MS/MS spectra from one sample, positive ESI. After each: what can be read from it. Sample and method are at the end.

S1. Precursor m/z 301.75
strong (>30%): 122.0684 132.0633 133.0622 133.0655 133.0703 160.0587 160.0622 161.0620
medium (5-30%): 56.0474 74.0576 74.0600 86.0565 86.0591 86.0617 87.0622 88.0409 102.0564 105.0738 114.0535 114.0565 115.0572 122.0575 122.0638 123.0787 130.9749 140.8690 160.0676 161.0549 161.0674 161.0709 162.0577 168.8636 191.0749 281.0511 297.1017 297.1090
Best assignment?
By mass alone: 74.0600 C3H8NO+. RT = 9.3 min

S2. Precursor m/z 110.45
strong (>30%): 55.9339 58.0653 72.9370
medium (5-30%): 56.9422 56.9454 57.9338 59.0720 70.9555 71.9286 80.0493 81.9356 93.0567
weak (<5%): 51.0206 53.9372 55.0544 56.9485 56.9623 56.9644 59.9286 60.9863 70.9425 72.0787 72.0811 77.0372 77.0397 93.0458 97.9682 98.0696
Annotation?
Unassigned. RT = 9.3 min

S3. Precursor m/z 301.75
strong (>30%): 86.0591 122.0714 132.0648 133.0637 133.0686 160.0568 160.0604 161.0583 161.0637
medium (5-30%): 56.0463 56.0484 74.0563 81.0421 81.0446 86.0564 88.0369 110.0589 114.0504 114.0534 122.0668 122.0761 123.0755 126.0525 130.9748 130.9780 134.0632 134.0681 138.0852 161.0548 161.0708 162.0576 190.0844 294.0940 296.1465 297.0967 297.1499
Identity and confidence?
By mass alone: 81.0446 C4H5N2+. RT = 9.3 min

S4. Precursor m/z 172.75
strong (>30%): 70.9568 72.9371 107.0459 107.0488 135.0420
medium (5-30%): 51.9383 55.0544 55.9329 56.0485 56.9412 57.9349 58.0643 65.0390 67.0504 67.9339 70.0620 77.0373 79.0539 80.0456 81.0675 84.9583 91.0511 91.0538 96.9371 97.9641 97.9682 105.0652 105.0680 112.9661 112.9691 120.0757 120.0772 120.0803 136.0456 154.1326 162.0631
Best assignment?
Not annotated. RT = 9.3 min

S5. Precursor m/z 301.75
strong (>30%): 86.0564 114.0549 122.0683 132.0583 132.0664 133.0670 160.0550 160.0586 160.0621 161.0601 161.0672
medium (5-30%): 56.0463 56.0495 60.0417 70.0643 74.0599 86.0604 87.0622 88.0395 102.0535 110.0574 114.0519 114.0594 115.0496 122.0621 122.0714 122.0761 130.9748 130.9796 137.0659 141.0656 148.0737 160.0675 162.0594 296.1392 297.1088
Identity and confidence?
By mass alone: 88.0395 C3H6NO2+, 86.0604 C4H8NO+, 74.0599 C3H8NO+, 56.0495 C3H6N+. RT = 9.3 min

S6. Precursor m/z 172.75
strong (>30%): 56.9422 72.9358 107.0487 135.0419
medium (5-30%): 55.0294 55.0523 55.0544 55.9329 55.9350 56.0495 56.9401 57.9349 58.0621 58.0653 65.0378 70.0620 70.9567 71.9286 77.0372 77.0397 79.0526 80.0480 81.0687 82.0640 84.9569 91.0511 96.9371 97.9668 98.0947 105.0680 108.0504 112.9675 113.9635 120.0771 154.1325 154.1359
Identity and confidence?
Unassigned. RT = 9.3 min

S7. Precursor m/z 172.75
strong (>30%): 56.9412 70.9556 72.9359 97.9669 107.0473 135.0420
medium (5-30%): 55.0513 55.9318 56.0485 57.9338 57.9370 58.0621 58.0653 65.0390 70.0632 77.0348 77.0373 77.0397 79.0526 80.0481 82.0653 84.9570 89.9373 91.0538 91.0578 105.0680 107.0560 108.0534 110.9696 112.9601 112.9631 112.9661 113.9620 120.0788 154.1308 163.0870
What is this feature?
No confident match or formula. RT = 9.3 min

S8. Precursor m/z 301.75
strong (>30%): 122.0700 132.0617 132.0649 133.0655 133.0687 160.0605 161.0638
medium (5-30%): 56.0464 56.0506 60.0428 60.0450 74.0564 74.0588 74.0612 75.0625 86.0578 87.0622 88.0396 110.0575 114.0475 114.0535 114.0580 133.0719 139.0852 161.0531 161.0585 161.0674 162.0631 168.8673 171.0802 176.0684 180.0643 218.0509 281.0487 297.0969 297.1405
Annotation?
By mass alone: 88.0396 C3H6NO2+. RT = 9.3 min

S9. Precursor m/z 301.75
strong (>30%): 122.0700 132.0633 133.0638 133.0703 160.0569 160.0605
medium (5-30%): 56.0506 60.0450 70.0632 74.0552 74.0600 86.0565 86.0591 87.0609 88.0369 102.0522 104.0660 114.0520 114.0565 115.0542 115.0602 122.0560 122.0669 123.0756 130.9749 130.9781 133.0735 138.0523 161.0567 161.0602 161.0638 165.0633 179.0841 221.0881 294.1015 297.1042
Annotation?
By mass alone: 74.0600 C3H8NO+. RT = 9.3 min

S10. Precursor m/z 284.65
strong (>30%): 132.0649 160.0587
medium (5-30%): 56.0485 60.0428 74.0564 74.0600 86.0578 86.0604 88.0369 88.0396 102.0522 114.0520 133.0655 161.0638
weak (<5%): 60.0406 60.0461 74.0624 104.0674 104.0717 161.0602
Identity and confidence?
By mass alone: 74.0600 C3H8NO+. RT = 9.3 min

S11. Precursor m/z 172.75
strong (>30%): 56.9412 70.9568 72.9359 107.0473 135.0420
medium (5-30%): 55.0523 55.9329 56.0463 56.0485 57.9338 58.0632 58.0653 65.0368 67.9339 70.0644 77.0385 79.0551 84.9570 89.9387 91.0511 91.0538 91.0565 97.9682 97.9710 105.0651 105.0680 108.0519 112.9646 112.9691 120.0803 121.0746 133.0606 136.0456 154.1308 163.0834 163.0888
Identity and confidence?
No annotation. RT = 9.3 min

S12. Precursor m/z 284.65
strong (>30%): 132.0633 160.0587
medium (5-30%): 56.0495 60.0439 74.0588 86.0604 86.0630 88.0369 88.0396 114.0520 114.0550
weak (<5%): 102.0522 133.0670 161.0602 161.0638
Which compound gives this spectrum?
By mass alone: 56.0495 C3H6N+. RT = 9.3 min

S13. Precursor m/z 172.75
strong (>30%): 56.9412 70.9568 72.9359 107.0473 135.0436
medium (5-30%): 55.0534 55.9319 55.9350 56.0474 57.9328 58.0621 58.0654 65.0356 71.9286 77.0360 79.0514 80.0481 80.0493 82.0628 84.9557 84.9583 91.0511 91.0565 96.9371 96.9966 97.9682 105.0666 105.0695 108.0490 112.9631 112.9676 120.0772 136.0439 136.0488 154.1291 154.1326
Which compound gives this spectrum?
No confident match or formula. RT = 9.3 min

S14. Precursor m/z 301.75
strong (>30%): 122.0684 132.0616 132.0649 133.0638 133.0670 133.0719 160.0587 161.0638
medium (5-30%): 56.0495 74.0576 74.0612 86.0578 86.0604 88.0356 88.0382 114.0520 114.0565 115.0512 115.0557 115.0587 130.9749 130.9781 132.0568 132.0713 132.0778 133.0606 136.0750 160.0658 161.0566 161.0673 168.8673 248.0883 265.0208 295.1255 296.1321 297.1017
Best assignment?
By mass alone: 86.0604 C4H8NO+, 56.0495 C3H6N+. RT = 9.3 min

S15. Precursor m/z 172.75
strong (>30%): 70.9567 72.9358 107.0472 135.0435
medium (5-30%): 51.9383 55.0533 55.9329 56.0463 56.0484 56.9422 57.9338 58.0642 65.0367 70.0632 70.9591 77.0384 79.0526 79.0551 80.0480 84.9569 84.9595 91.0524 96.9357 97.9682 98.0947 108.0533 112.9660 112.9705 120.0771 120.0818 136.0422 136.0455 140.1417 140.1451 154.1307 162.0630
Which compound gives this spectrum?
Not annotated. RT = 9.3 min

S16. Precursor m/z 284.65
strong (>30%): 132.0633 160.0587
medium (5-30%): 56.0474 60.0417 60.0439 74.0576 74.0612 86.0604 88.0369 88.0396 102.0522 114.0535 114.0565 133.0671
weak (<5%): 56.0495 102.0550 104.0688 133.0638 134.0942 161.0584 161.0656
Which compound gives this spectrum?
Unknown. RT = 9.3 min

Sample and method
Source given for the study: Water
Study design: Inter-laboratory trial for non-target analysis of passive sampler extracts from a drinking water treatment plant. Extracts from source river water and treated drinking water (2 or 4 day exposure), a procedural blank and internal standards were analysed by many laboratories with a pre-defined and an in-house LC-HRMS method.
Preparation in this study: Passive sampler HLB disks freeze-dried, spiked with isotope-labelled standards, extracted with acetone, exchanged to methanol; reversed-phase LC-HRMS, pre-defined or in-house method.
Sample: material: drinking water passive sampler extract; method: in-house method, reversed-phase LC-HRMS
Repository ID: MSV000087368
